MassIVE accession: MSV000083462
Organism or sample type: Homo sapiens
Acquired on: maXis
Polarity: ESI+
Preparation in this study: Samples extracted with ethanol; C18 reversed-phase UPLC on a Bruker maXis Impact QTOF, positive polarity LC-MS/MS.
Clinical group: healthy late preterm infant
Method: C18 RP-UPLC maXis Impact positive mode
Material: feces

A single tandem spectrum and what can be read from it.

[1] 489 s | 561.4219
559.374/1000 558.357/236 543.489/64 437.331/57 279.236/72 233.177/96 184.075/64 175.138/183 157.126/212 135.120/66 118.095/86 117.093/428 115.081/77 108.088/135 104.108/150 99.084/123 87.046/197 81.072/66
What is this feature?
Low-mass fragments fit 104.108 C5H14NO+, 87.046 C4H7O2+, 81.072 C6H9+. Commonly read as 104.108 (choline), though other structures fit.
